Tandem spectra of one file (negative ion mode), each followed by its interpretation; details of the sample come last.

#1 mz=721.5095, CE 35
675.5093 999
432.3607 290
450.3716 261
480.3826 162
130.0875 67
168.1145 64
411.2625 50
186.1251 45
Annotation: Tentative composition C39H69N4O8-. Retention 3.5 min.

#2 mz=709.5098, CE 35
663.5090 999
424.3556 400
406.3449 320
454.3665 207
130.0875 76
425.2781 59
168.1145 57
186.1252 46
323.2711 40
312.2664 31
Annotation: Tentative composition C38H69N4O8-. Retention 3.5 min.

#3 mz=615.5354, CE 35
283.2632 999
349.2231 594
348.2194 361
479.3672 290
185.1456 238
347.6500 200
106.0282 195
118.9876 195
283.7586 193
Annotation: Tentative composition C40H71O4-. This scan alone may not settle the call. Retention 3.5 min.

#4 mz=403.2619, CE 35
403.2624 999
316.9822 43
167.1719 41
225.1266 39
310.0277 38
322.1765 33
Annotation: The ion is C28H35O2-. This scan alone may not settle the call. The spectrum may be mixed. Retention 3.5 min.

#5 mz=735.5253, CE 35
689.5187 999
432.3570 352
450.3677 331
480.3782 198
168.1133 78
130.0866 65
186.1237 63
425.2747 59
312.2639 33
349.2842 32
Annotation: Tentative composition C40H71N4O8-. Retention 3.5 min.
Peak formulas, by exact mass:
m/z 130.0866 C6H12NO2-
m/z 168.1133 C8H14N3O-
m/z 186.1237 C8H16N3O2-
m/z 425.2747 C21H37N4O5-
m/z 432.3570 C26H46N3O2-
m/z 450.3677 C26H48N3O3-
m/z 480.3782 C27H50N3O4-
m/z 689.5187 C39H69N4O6- loss of CH2O2

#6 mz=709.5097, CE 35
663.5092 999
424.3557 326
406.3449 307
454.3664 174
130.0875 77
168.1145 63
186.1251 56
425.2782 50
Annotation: Tentative composition C38H69N4O8-. Retention 3.5 min.

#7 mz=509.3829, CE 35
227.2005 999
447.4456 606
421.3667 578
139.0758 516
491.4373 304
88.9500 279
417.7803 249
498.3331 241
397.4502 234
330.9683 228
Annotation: The ion is C30H53O6-. This scan alone may not settle the call. The spectrum may be mixed. Retention 3.5 min.

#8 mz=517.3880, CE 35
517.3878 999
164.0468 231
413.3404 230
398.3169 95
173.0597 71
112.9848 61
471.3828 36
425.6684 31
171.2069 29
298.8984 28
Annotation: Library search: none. Candidate ion formulas, none certain: C32H53O5- (58% of fragment height). Assuming C32H53O5-: main product ions: 471.3828 C31H51O3-, 413.3404 C28H45O2-, 173.0597 C11H9O2-. Neutral losses: CH2O2 to 471.3828. Retention 3.5 min.

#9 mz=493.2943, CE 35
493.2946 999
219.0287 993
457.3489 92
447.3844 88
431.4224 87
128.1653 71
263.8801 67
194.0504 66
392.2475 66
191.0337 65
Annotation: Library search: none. Candidate ion formulas, none certain: C31H41O5- (32% of fragment height). Retention 3.5 min.

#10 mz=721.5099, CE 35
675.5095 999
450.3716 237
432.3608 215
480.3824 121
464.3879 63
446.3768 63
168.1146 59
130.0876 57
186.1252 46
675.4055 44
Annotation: Tentative composition C39H69N4O8-. Retention 3.6 min.

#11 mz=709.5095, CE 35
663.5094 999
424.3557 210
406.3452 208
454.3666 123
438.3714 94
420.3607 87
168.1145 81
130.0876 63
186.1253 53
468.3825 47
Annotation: Tentative composition C38H69N4O8-. Retention 3.6 min.

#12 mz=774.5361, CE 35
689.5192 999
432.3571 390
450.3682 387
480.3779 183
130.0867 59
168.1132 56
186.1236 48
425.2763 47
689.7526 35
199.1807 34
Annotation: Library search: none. No formula scored well. Retention 3.6 min.

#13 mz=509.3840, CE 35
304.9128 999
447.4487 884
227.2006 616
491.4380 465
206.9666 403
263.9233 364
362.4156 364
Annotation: The ion is C30H53O6-. This scan alone may not settle the call. The spectrum may be mixed. Retention 3.6 min.

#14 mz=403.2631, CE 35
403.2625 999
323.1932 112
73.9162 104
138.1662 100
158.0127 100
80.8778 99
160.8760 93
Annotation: The ion is C28H35O2-. This scan alone may not settle the call. The spectrum may be mixed. Retention 3.6 min.

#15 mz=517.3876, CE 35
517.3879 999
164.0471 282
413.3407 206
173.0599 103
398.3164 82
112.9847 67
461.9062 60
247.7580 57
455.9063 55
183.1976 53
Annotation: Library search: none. Candidate ion formulas, none certain: C32H53O5- (53% of fragment height). Assuming C32H53O5-: fragment formulas: 413.3407 C28H45O2-, 173.0599 C11H9O2-. Retention 3.6 min.

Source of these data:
Species: Homo sapiens
Acquired on: Obitrap ID-X Tribrid
This injection: method: HILIC, negative ESI, metabolomics; clinical group: deceased body donor; material: tibial bone; time: 872 days post-mortem; decomposition stage: Skeletonised
Study: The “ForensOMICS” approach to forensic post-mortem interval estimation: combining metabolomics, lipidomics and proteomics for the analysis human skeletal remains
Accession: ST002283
